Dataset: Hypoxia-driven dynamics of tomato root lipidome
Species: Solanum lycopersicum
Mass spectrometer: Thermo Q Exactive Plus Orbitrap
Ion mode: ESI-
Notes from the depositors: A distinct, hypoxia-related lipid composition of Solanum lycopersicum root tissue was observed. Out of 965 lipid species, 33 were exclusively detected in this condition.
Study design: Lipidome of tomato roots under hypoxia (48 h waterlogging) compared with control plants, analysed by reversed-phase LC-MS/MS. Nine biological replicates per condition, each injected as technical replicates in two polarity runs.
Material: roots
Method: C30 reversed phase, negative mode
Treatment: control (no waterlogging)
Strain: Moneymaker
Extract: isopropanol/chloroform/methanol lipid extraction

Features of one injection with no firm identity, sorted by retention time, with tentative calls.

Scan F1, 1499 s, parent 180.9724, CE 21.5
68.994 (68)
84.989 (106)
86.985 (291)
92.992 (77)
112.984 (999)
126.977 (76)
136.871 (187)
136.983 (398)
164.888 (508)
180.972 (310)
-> Reads as inorganic or metal-containing ion. The spectrum may be mixed.

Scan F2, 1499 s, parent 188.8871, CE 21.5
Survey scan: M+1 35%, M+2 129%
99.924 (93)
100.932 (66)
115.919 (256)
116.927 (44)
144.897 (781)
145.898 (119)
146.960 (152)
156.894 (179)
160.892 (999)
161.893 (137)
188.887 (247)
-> Reads as inorganic or metal-containing ion.

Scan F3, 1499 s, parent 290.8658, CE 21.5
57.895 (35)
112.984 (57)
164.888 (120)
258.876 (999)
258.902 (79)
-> Reads as inorganic or metal-containing ion.

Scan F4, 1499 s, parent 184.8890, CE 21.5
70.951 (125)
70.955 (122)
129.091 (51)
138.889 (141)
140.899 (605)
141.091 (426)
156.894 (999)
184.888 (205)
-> Mass differences fit CO to 156.894, CO2 to 140.899. No confident formula. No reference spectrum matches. The spectrum may be mixed.

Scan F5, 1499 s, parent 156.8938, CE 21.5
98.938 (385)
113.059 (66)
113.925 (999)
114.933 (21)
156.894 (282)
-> Reads as inorganic or metal-containing ion. The spectrum may be mixed.

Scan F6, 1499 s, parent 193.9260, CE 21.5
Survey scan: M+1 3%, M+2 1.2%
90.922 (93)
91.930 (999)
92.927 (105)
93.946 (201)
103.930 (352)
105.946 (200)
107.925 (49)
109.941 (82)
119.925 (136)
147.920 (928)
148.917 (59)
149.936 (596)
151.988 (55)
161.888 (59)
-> Reads as inorganic or metal-containing ion.

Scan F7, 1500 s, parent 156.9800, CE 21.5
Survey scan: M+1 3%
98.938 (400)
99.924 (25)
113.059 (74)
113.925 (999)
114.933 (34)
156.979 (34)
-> Reads as inorganic or metal-containing ion.

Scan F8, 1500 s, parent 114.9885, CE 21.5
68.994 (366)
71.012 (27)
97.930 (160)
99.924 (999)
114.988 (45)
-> Reads as inorganic or metal-containing ion. This scan alone may not settle the call. The spectrum may be mixed.

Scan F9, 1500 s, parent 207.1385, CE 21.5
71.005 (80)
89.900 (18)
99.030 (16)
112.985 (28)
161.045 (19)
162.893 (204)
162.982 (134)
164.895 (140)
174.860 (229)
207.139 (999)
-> Tentative composition C13H19O2-. May be an in-source fragment. The spectrum may be mixed.

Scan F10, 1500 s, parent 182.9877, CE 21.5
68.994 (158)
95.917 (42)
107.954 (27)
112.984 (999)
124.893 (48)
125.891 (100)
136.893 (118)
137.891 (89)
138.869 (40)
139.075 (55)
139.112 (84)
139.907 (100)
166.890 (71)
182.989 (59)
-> Reads as inorganic or metal-containing ion. The spectrum may be mixed.

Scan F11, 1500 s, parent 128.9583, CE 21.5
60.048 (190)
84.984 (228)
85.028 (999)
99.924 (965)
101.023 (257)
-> Reads as inorganic or metal-containing ion. This scan alone may not settle the call. The spectrum may be mixed.

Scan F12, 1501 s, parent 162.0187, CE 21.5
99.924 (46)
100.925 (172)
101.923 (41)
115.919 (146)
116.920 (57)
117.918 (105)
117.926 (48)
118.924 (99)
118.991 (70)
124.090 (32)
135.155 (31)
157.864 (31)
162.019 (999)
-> Reads as inorganic or metal-containing ion. The spectrum may be mixed.

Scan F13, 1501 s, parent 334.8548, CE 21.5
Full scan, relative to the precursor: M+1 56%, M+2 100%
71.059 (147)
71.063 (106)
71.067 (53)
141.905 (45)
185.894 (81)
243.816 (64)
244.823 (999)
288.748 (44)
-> Reads as inorganic or metal-containing ion.

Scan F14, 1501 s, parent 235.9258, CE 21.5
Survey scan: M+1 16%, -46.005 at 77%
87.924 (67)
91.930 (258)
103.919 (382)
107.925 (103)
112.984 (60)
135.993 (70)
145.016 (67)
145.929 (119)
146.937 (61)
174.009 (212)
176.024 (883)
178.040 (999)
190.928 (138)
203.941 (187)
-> Reads as inorganic or metal-containing ion.

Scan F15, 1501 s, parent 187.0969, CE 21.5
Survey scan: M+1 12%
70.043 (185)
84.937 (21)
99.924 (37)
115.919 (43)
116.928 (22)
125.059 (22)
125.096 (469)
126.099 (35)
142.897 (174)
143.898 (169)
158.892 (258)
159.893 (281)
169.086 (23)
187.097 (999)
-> Reads as inorganic or metal-containing ion. This scan alone may not settle the call.

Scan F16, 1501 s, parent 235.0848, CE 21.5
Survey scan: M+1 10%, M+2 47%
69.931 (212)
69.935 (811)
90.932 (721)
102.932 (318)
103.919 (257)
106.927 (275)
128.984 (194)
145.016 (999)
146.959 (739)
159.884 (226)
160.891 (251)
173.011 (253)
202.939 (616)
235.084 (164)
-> Reads as inorganic or metal-containing ion. This scan alone may not settle the call.

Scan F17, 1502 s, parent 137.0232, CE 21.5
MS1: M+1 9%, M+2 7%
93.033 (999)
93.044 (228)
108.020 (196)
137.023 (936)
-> Reads as inorganic or metal-containing ion. This scan alone may not settle the call.

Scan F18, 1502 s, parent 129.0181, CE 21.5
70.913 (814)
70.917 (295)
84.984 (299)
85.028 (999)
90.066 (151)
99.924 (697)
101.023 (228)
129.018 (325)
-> Reads as inorganic or metal-containing ion. This scan alone may not settle the call. The spectrum may be mixed.

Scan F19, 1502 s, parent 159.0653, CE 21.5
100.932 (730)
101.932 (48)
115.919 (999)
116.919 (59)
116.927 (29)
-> Reads as inorganic or metal-containing ion. The spectrum may be mixed.

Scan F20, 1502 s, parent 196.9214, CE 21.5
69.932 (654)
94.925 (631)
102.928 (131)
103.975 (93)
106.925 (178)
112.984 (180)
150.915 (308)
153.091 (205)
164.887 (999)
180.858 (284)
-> Reads as inorganic or metal-containing ion. The spectrum may be mixed.

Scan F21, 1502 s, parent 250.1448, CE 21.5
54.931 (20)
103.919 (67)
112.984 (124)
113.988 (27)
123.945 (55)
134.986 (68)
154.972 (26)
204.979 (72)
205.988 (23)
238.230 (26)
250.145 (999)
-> Reads as inorganic or metal-containing ion. The spectrum may be mixed.

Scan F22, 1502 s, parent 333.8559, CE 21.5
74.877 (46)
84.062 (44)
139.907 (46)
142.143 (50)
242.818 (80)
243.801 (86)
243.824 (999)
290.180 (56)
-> Reads as inorganic or metal-containing ion. This scan alone may not settle the call.

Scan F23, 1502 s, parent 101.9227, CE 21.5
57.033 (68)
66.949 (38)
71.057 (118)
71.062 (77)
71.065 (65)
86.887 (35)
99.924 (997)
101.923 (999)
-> Reads as inorganic or metal-containing ion. The spectrum may be mixed.

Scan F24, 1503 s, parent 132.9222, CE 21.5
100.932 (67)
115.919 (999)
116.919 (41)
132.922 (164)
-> Reads as inorganic or metal-containing ion. This scan alone may not settle the call.

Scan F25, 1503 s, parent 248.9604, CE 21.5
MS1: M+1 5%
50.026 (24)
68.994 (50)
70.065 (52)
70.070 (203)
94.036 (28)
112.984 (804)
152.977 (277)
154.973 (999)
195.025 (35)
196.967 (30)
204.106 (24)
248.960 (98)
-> Reads as inorganic or metal-containing ion.

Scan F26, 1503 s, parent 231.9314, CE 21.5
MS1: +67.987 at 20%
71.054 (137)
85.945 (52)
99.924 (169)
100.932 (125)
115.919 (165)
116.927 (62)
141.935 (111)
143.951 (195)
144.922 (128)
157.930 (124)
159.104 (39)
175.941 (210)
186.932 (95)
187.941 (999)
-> Reads as inorganic or metal-containing ion.

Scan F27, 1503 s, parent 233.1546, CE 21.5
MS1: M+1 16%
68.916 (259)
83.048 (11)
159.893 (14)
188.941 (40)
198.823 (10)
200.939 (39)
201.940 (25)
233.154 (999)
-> Reads as inorganic or metal-containing ion. This scan alone may not settle the call.

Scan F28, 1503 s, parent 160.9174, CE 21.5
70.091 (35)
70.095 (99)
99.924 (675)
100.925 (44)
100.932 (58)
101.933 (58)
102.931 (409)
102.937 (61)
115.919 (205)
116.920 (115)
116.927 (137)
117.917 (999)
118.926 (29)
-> Reads as inorganic or metal-containing ion. The spectrum may be mixed.

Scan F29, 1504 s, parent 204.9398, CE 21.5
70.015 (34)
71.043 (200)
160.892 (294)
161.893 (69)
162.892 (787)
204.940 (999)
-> Reads as inorganic or metal-containing ion. This scan alone may not settle the call.
